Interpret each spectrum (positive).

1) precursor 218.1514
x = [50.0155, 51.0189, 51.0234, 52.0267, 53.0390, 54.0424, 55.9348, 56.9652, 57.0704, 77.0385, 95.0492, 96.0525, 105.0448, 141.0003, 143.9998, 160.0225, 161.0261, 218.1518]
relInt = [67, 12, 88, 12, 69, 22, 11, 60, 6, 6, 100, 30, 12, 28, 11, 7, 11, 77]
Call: C12H21NNaO+; most likely C12H21NO as [M+Na]+. No structure assigned. This ion alone may not settle the call. Estimated probability 0.75. RT = 111 s

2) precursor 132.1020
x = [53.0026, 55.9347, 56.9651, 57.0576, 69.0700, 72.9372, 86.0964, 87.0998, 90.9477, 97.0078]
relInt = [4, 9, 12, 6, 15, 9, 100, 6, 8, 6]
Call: [M+H]+ of C6H13NO2; a weak lead is Isoleucine, CCC(C)C(N)C(=O)O or something close to it. Class: Carboxylic acids and derivatives. Estimated probability 0.62. RT = 112 s.
Structure candidates for C6H13NO2 [M+H]+, most likely first: Isoleucine, CCC(C)C(N)C(=O)O, p=0.62 | Leucine, CC(C)CC(N)C(=O)O, p=0.06 | something else, p=0.32

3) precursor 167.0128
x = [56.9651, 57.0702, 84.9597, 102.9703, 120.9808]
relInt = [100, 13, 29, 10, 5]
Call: Likely inorganic or metal-containing ion. Estimated probability 0.80. RT = 104 s

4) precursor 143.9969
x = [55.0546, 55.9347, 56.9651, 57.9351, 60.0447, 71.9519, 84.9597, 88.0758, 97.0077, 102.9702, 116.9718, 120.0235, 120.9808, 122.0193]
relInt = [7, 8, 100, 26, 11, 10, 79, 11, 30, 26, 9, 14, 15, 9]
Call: No annotation. RT = 106 s

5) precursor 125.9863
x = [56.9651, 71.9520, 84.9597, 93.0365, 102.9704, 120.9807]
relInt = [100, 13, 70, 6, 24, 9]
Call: Likely inorganic or metal-containing ion. Estimated probability 0.80. RT = 108 s

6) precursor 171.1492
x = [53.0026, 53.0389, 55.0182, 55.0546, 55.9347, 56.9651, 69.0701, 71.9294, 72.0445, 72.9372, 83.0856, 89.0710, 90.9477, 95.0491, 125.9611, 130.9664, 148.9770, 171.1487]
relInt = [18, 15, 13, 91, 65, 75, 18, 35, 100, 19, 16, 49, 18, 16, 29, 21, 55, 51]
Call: Fragment formulas: 89.0710 C3H9N2O+, 83.0856 C6H11+, 72.0445 C3H6NO+, 69.0701 C5H9+, 55.0546 C4H7+, 53.0026 C3HO+. C9H19N2O+; most likely C9H18N2O as [M+H]+. No structure assigned. RT = 105 s

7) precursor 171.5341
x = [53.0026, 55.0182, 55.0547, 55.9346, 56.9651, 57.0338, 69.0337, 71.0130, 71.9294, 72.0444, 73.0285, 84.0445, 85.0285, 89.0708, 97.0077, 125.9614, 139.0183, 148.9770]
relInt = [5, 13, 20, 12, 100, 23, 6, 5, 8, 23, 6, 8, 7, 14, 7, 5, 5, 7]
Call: Unknown. RT = 102 s

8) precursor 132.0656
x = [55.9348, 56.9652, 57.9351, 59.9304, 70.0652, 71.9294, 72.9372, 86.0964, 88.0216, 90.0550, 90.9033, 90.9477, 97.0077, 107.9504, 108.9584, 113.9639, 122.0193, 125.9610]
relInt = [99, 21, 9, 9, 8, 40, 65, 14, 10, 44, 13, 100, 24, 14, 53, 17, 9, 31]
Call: Main product ions: 90.0550 C3H8NO2+, 70.0652 C4H8N+. C5H10NO3+; most likely C5H9NO3 as [M+H]+. No structure assigned. Much of the strong signal is not assigned to this ion. RT = 107 s

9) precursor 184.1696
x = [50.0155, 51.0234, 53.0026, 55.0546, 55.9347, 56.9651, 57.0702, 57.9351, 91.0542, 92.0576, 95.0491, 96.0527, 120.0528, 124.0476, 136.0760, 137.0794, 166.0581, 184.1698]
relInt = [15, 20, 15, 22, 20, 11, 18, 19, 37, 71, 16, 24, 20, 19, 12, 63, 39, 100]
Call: Ion formula probably C11H22NO+. Much of the strong signal is not assigned to this ion. RT = 110 s

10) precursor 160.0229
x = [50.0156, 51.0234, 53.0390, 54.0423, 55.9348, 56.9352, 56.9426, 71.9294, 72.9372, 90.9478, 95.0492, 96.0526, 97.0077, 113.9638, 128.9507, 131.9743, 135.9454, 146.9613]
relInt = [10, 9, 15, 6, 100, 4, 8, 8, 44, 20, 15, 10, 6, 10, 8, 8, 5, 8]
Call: No annotation. RT = 108 s

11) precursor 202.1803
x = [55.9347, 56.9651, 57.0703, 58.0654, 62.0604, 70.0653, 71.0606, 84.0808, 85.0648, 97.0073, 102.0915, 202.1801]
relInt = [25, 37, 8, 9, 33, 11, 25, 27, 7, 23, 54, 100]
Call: C11H24NO2+; most likely C11H23NO2 as [M+H]+. No structure assigned. Estimated probability 0.73. RT = 103 s.
Structure candidates for C11H23NO2 [M+H]+, most likely first: 4-Hydroxy-1-(2-hydroxyethyl)-2,2,6,6-tetramethylpiperidine, CC1(C)CC(O)CC(C)(C)N1CCO, p=0.16 | something else, p=0.84

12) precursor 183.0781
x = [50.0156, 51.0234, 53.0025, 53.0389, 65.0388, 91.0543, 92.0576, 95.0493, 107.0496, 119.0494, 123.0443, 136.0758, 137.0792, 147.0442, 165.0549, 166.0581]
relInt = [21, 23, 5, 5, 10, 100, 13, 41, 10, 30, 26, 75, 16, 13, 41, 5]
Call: By mass alone: 136.0758 C8H10NO+, 123.0443 C7H7O2+, 107.0496 C7H7O+, 95.0493 C6H7O+, 91.0543 C7H7+, 65.0388 C5H5+, 53.0389 C4H5+, 51.0234 C4H3+. Often a marker: 136.0758 (tyrosine immonium), 91.0543 (benzyl or tropylium); isomers are possible. RT = 113 s

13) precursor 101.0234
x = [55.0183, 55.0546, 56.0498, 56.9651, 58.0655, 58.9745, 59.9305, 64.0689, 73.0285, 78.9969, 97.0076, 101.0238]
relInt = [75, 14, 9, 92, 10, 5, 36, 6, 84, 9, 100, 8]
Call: Fragment formulas: 73.0285 C3H5O2+, 55.0183 C3H3O+. Composition C4H5O3+; not identified further. Much of the strong signal is not assigned to this ion. RT = 107 s

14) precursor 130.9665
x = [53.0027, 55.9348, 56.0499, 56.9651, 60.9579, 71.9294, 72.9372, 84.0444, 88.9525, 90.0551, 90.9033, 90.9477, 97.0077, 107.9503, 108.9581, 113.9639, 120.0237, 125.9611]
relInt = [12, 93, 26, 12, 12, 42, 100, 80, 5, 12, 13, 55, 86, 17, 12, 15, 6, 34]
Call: Probably not a sample metabolite as such: iron adduct ion, FeC2H5NO2+. Estimated probability 0.96. RT = 106 s

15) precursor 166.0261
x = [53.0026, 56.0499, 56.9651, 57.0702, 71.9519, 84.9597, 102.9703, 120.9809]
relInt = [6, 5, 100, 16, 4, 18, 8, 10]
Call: Ion formula probably C6H9KNO2+. This ion alone may not settle the call. Much of the strong signal is not assigned to this ion. RT = 107 s

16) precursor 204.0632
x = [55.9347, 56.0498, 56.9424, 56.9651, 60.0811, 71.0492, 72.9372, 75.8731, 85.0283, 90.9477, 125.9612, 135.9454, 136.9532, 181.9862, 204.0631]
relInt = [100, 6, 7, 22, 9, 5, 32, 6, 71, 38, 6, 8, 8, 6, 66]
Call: Composition C9H11NNaO3+; not identified further. This ion alone may not settle the call. Much of the strong signal is not assigned to this ion. RT = 111 s

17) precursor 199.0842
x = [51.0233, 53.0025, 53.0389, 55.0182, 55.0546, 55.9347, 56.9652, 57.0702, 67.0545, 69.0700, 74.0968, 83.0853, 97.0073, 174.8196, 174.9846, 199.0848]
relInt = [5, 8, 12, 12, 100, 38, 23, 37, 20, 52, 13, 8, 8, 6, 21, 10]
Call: Likely cotinine, CN1C(=O)CCC1c1cccnc1 (C10H12N2O, [M+Na]+). Class: Pyridines and derivatives. This ion alone may not settle the call. Estimated probability 0.80. RT = 110 s

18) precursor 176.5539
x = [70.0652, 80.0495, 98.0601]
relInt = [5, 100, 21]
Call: No annotation. RT = 111 s

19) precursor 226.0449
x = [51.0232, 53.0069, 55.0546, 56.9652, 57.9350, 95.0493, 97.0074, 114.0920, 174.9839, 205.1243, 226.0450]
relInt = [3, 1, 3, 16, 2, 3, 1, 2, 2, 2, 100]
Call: Not annotated. RT = 112 s

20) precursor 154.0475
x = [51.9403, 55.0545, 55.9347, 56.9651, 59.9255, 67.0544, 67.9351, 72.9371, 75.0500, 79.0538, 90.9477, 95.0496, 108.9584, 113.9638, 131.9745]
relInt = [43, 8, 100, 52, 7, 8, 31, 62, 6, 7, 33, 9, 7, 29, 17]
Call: Composition C5H9NNaO3+; not identified further. This ion alone may not settle the call. Much of the strong signal is not assigned to this ion. RT = 107 s

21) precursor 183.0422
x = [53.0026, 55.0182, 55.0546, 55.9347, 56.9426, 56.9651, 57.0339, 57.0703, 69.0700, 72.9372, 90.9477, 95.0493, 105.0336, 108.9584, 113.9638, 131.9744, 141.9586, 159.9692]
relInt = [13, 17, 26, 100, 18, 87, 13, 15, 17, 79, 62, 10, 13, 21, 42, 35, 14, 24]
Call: Probably not a sample metabolite as such: iron adduct ion, FeC3H15N2O3+. Estimated probability 0.77. RT = 102 s

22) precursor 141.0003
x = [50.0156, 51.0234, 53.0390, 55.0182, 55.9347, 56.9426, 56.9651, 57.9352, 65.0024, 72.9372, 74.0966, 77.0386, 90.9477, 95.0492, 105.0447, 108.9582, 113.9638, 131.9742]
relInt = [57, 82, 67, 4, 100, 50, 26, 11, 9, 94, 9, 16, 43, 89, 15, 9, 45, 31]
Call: Peaks explained: 77.0386 C6H5+, 53.0390 C4H5+, 51.0234 C4H3+. Composition C6H5O2S+; not identified further. Much of the strong signal is not assigned to this ion. RT = 104 s

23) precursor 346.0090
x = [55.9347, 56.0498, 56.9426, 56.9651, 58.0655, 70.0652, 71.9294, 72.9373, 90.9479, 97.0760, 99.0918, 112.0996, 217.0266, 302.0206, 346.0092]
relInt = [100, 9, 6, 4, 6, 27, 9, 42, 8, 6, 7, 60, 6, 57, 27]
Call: Probably not a sample metabolite as such: iron adduct ion, FeC10H14N2O8+. Estimated probability 0.52. RT = 109 s

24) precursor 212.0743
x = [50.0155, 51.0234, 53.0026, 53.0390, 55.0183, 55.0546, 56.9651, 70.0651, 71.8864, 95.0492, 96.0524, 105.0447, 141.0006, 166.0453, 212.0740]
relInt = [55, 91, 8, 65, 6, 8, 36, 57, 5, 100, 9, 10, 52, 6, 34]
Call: Ion formula probably C10H14NO2S+. Estimated probability 0.54. RT = 107 s.
Structure candidates for C10H13NO2S [M+H]+, most likely first: 1-(benzenesulfonyl)pyrrolidine, O=S(=O)(c1ccccc1)N1CCCC1, p=0.44 | something else, p=0.56

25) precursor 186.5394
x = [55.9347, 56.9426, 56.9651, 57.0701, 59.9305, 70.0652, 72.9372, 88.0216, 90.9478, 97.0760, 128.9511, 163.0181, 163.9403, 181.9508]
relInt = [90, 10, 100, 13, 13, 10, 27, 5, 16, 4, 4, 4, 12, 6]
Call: Likely inorganic or metal-containing ion. Estimated probability 0.80. RT = 106 s

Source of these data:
Species: Homo sapiens
MS platform: Q Exactive
Clinical group: first episode psychosis
Material: plasma
Project: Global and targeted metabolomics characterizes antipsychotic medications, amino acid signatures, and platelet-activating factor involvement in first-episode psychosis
